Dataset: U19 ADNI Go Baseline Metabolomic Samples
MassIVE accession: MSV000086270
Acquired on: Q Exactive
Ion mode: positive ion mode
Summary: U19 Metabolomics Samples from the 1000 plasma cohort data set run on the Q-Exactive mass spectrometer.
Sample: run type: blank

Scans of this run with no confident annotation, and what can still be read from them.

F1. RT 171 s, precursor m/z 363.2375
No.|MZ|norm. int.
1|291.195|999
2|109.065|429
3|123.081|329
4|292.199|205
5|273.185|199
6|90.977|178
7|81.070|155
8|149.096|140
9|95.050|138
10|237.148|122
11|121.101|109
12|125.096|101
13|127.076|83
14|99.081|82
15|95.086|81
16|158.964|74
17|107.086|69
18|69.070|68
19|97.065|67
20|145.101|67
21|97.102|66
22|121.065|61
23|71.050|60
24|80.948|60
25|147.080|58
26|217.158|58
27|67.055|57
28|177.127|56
C18H35O7+; most likely C18H34O7 as [M+H]+. No structure assigned.
Fragment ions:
291.195 C18H27O3+
273.185 C18H25O2+
217.158 C15H21O+
177.127 C12H17O+
149.096 C10H13O+
147.080 C10H11O+
145.101 C11H13+
127.076 C7H11O2+
125.096 C8H13O+
123.081 C8H11O+
121.101 C9H13+
121.065 C8H9O+
109.065 C7H9O+
107.086 C8H11+
99.081 C6H11O+
97.102 C7H13+
97.065 C6H9O+
95.086 C7H11+
95.050 C6H7O+
81.070 C6H9+
71.050 C4H7O+
69.070 C5H9+
67.055 C5H7+

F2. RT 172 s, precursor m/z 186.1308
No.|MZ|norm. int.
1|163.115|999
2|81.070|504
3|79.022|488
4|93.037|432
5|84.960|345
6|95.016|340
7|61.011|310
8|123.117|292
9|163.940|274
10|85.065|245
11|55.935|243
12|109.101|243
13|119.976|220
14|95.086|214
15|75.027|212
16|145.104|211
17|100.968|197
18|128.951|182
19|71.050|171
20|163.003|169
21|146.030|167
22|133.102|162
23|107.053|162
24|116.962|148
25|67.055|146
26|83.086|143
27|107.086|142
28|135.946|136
Small ions: 123.117 C9H15+, 109.101 C8H13+, 95.086 C7H11+, 83.086 C6H11+, 81.070 C6H9+.

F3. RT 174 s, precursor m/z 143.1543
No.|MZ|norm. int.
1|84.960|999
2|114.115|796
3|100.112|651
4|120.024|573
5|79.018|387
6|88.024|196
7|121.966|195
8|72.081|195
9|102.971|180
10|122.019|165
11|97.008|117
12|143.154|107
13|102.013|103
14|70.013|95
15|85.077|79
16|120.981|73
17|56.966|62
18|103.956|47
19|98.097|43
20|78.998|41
C8H19N2+; most likely C8H18N2 as [M+H]+. No structure assigned. Much of the strong signal is not assigned to this ion.

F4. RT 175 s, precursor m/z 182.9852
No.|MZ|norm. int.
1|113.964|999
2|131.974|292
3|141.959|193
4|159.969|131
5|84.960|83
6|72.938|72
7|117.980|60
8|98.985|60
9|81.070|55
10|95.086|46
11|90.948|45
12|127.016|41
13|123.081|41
Reads as inorganic or metal-containing ion.

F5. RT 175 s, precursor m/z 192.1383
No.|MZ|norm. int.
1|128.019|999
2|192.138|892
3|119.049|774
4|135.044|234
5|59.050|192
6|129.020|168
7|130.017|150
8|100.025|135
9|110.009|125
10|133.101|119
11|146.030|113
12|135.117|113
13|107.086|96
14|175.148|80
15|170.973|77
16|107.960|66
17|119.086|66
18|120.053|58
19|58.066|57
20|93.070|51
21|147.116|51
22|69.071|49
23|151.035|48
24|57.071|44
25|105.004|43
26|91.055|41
Composition C12H18NO+; not identified further.

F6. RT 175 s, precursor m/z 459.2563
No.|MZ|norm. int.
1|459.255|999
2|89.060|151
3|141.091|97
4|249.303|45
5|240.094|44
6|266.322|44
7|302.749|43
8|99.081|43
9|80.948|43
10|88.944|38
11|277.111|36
Tentative composition C21H40NaO9+. Another ion of the same compound would help confirm this.

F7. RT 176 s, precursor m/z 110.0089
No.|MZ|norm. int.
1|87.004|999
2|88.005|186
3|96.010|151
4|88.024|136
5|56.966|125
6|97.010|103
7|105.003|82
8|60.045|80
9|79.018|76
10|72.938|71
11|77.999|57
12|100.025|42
Probably not a sample metabolite as such: magnesium adduct ion, MgC3H4NO2+.

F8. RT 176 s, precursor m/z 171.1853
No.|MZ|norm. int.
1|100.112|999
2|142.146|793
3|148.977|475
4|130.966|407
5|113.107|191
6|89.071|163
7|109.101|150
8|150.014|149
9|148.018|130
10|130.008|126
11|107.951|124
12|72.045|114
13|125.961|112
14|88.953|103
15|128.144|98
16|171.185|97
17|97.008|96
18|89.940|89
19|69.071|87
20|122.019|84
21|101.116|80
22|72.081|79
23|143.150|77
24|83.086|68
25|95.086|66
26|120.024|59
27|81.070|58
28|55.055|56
C10H23N2+; most likely C10H22N2 as [M+H]+. No structure assigned.

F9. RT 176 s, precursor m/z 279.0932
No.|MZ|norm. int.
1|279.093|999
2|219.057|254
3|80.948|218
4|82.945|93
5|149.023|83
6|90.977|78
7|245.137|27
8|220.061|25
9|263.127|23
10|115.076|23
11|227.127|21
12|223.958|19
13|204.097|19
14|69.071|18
Composition C18H16OP+; not identified further. A better scan would help confirm this.

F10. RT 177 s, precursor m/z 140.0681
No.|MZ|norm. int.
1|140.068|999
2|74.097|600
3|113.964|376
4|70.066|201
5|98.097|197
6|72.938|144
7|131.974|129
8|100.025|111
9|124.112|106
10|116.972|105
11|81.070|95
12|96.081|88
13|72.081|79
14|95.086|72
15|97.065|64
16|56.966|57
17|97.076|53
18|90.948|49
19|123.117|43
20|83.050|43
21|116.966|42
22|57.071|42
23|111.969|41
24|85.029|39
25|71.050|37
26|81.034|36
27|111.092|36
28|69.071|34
Tentative composition C5H11NNaO2+. This spectrum alone may not be enough to confirm it. Much of the strong signal is not assigned to this ion.

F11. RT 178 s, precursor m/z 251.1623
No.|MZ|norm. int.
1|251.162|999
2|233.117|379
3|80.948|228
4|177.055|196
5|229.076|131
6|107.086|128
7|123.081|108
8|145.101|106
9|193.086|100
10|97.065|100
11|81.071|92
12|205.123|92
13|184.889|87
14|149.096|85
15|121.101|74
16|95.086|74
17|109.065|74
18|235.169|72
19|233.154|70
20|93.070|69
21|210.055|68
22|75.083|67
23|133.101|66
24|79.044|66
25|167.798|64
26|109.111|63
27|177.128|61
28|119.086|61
Precursor loses H2O to 233.154. Small ions: 149.096 C10H13O+, 121.101 C9H13+, 97.065 C6H9O+, 95.086 C7H11+.

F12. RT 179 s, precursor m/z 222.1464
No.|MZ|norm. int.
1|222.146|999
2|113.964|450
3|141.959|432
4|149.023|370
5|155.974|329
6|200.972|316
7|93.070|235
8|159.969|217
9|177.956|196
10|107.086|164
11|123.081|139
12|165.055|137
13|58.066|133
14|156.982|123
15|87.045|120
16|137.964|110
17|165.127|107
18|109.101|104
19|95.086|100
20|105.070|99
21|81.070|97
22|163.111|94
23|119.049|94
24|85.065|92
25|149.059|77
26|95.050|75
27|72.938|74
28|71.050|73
Composition C11H21NNaO2+; not identified further. Another ion of the same compound would help confirm this. Much of the strong signal is not assigned to this ion.

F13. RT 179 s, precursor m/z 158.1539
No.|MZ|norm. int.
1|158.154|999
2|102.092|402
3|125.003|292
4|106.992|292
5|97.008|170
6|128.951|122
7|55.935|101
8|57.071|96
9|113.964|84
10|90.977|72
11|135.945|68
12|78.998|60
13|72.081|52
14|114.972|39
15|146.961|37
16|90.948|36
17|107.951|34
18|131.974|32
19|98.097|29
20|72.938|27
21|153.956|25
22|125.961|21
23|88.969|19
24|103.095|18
Composition C9H20NO+; not identified further.

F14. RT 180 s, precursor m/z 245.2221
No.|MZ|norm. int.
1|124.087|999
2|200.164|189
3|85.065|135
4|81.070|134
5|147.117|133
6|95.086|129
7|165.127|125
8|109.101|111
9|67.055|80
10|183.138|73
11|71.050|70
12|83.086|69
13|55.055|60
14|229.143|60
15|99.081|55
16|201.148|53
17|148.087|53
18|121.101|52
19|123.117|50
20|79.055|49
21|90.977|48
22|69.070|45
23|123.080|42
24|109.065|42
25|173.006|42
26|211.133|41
Precursor loses C2H7N to 200.164. Small ions: 99.081 C6H11O+, 85.065 C5H9O+, 83.086 C6H11+, 71.050 C4H7O+.

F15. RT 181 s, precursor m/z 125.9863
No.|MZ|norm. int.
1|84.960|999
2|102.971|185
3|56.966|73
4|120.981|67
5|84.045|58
Probably not a sample metabolite as such: calcium adduct ion, CaC3H4NO2+.
